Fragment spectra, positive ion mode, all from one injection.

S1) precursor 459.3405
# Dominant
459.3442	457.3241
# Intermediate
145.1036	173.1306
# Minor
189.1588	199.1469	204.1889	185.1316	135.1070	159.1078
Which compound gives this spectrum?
Formula: undetermined. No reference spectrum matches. Retention time: 5.8 min.

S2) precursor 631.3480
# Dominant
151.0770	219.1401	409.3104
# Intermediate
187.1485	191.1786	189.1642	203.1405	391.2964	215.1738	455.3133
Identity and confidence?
Ion formula probably C32H53N2NaO7P+. This ion alone may not settle the call. Retention time: 5.8 min.
Fragment ions: 219.1401 C14H19O2+ | 189.1642 C14H21+ | 187.1485 C14H19+

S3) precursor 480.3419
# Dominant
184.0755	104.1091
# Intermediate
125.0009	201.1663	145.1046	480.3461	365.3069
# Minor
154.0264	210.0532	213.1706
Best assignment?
Ion formula probably C24H51NO6P+. Retention time: 5.8 min.

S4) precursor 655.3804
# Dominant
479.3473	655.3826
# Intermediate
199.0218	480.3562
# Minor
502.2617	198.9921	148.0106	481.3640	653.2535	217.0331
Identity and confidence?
Ion C36H56NaO9+, likely [M+Na]+ of C36H56O9; structure open. Retention time: 5.9 min.
Fragment ions: 655.3826 C36H56NaO9+ precursor | 481.3640 C30H50NaO3+ | 480.3562 C30H49NaO3+• | 479.3473 C30H48NaO3+ | 199.0218 C6H8NaO6+

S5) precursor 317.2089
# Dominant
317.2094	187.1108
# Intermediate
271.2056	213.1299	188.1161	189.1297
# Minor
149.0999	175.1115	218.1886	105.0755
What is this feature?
Ion C20H29O3+, likely [M+H]+ of C20H28O3; structure open. Retention time: 5.9 min.
Possible structures for C20H28O3 [M+H]+ (probability): Pisiferic acid, CC(C)c1cc2c(cc1O)C1(C(=O)O)CCCC(C)(C)C1CC2 0.15 | 12-Hydroxydehydroabietic Acid, CC(C)c1cc2c(cc1O)C1(C)CCCC(C)(C(=O)O)C1CC2 0.07 | 4beta-Carboxy-19-nortotarol, CC(C)c1c(O)ccc2c1CCC1C(C)(C(=O)O)CCCC21C 0.05 | none of these 0.73
Fragment ions: 271.2056 C19H27O+ (loss of CH2O2) | 187.1108 C13H15O+ | 175.1115 C12H15O+

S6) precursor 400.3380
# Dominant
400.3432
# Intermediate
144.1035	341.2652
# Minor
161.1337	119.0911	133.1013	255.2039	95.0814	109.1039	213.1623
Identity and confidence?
Composition C23H46NO4+; not identified further. A better scan would help confirm this. Retention time: 5.9 min.

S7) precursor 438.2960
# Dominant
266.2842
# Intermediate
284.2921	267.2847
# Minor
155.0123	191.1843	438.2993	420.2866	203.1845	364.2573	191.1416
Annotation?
Likely the lipid LPE O-16:1 (C21H44NO6P, [M+H]+). A better scan would help confirm this. Retention time: 6.0 min.
Fragment ions: 438.2993 C21H45NO6P+ precursor | 266.2842 C18H36N+

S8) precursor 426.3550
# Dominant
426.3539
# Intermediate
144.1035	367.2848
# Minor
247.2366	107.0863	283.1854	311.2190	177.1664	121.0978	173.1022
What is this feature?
Neutral losses: C3H9N to 367.2848. Low-mass fragments fit 107.0863 C8H11+. Formula: undetermined. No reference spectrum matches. Retention time: 6.1 min.

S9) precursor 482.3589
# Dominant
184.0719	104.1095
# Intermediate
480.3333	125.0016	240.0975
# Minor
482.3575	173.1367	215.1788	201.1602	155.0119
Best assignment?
Composition C24H53NO6P+; not identified further. A better scan would help confirm this. Retention time: 6.1 min.

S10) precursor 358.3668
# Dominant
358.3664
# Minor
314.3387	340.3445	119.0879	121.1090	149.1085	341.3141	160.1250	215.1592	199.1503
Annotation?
Composition C22H48NO2+; not identified further. A better scan would help confirm this. Retention time: 6.1 min.

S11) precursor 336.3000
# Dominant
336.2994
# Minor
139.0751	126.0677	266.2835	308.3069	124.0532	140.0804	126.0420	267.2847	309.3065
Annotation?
Ion formula probably C20H38N3O+. A better scan would help confirm this. Retention time: 6.2 min.
Fragment ions: 336.2994 C20H38N3O+ precursor | 308.3069 C19H38N3+ (loss of CO) | 266.2835 C18H36N+ (loss of C2H2N2O) | 139.0751 C6H9N3O+• | 126.0677 C5H8N3O+

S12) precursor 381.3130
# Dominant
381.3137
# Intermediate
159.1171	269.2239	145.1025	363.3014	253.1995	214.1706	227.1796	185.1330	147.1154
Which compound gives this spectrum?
Low-mass fragments fit 159.1171 C12H15+, 145.1025 C11H13+. Candidate ion formulas, none certain: C22H41N2O3+, score 0.10. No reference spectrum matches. Retention time: 6.2 min.

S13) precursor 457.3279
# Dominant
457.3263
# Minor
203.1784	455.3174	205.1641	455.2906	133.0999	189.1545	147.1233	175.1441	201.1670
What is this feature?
Low-mass fragments fit 147.1233 C5H15N4O+. Formula: undetermined. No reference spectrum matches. Retention time: 6.2 min.

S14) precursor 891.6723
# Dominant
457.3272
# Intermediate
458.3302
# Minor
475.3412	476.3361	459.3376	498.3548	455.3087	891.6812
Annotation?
Ion formula probably C54H92NaO8+. Likely class: Steroids and steroid derivatives. Retention time: 6.3 min.
Fragment ions: 457.3272 C27H46NaO4+

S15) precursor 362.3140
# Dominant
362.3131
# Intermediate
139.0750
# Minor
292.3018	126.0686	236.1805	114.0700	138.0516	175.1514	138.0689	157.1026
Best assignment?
Ion formula probably C20H41N3NaO+. This ion alone may not settle the call. Retention time: 6.3 min.

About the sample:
Source given for the study: animalia
MS platform: maXis
Preparation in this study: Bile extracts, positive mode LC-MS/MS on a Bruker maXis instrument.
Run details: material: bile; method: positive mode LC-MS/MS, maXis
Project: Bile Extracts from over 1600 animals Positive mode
